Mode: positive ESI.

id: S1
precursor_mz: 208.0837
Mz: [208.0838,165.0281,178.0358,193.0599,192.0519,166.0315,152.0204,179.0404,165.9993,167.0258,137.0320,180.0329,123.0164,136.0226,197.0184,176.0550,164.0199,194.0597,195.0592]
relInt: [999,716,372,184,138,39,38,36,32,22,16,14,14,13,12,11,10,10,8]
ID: Unassigned. Retention time: 5.1 min.

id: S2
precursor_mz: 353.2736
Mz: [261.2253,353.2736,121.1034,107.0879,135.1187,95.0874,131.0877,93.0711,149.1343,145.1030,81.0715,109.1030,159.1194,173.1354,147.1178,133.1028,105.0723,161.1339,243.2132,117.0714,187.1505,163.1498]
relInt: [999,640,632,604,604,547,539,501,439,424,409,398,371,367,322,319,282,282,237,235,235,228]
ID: Unknown. Retention time: 7.2 min.

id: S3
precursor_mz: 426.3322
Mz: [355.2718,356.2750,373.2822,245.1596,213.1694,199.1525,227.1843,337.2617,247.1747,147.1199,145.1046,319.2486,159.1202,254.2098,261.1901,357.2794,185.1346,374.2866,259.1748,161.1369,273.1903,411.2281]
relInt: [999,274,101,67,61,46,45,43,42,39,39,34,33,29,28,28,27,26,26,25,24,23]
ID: Tentative formulas, best first: C23H44N3O4+ (63% of fragment height). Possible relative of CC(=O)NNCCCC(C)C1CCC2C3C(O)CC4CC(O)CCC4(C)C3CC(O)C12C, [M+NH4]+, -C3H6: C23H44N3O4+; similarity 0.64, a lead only. Retention time: 5.2 min.

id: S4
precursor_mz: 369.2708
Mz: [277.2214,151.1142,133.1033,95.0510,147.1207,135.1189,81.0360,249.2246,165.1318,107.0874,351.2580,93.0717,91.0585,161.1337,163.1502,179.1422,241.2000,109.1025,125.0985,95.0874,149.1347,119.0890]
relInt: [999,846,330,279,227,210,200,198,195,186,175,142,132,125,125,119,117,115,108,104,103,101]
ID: Mass differences fit H2O to 351.2580. Retention time: 6.4 min.

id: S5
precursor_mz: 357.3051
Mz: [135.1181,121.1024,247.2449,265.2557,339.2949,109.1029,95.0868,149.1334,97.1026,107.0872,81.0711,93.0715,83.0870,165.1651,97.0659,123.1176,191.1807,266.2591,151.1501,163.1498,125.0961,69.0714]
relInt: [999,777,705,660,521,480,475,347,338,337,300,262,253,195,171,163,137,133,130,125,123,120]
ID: By mass alone: 125.0961 C8H13O+. Retention time: 8.0 min.

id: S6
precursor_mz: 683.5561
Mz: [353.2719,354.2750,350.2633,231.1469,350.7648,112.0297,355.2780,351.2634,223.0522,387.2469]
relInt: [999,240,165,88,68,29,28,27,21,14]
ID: Tentative formulas, best first: C39H75N2O7+ (87% of fragment height). Retention time: 7.9 min.

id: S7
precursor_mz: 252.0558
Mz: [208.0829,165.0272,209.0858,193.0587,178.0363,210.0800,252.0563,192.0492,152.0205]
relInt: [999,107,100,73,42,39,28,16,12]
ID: No confident match or formula. Retention time: 6.6 min.

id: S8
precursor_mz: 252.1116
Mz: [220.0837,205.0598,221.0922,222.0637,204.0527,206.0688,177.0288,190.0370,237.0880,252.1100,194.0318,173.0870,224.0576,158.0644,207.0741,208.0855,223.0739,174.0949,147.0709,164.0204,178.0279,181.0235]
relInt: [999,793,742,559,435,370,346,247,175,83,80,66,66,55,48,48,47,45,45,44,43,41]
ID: Mass differences fit CH4O to 220.0837, C2H6O to 206.0688. Retention time: 5.0 min.

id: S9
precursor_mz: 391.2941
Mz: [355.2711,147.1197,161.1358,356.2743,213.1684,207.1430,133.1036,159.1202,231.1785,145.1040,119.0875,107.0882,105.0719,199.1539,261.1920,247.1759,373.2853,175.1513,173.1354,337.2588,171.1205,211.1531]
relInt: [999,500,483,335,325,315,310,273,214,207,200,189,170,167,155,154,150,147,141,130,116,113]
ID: Mass differences fit 2 H2O to 355.2711, 3 H2O to 337.2588. Retention time: 5.2 min.

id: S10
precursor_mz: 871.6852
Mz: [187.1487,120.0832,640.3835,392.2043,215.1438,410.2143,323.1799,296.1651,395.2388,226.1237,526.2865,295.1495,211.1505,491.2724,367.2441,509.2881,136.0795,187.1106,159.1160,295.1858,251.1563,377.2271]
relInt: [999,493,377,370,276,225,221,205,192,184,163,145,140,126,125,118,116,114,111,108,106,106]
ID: By mass alone: 159.1160 C12H15+. Retention time: 5.1 min.

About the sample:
Species: Mus musculus
Mass spectrometer: impact
Method: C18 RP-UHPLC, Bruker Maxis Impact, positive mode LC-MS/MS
Keywords: GNPS, Metabolomics, mus musculus
